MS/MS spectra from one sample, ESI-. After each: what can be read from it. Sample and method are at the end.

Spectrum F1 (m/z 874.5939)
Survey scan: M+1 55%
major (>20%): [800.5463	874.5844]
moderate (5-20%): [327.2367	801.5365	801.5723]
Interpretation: Best ion formula, uncertain: C50H85NO9P-. It comes off at 138 s.

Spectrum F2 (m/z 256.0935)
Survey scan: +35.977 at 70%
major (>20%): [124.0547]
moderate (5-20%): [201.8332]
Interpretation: Best ion formula, uncertain: C10H14N3O5-. This scan alone may not settle the call. Some main peaks are unassigned, so the spectrum may be mixed. It comes off at 138 s.

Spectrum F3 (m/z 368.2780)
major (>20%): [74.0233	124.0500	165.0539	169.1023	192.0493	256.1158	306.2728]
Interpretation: Best ion formula, uncertain: C21H38NO4-. This scan alone may not settle the call. Some main peaks are unassigned, so the spectrum may be mixed. It comes off at 138 s.

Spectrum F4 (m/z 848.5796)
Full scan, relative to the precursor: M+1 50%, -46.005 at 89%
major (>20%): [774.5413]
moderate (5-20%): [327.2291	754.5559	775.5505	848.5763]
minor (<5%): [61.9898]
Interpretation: Best ion formula, uncertain: C48H83NO9P-. This scan alone may not settle the call. It comes off at 138 s.
Peaks: m/z 327.2291 C15H36O5P-; m/z 754.5559 C46H77NO5P- loss of C2H6O4; m/z 774.5413 C45H77NO7P- loss of C3H6O2; m/z 848.5763 C48H83NO9P- (precursor)

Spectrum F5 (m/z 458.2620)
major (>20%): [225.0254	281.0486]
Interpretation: Best ion formula, uncertain: C21H42NNaO6P-. This ion alone may not settle the call. It comes off at 139 s.

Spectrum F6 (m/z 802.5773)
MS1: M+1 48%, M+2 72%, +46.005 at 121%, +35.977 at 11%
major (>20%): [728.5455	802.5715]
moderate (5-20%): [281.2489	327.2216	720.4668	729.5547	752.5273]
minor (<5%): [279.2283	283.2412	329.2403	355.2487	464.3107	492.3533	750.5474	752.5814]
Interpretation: Best ion formula, uncertain: C47H81NO7P-. This scan alone may not settle the call. It comes off at 139 s.

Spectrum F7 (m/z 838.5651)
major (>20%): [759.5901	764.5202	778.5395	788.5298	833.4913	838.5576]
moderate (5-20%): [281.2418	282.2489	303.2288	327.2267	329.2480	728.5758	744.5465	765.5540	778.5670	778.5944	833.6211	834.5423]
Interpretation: Best ion formula, uncertain: C46H81NO10P-. This scan alone may not settle the call. It comes off at 139 s.

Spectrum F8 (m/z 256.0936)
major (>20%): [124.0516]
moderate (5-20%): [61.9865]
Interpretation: Best ion formula, uncertain: C10H14N3O5-. It comes off at 139 s.
Peaks: m/z 124.0516 C5H6N3O-

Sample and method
Sample origin: Homo sapiens
Mass spectrometer: ABI Sciex 6600 TripleTOF
Study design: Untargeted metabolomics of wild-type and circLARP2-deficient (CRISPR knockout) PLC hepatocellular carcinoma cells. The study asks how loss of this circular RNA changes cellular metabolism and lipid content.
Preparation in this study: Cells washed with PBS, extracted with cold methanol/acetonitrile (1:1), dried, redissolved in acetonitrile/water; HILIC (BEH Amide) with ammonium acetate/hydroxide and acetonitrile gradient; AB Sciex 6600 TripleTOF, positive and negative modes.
Genotype: wild type
Strain: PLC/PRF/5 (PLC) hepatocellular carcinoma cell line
Material: Cultured cells
Run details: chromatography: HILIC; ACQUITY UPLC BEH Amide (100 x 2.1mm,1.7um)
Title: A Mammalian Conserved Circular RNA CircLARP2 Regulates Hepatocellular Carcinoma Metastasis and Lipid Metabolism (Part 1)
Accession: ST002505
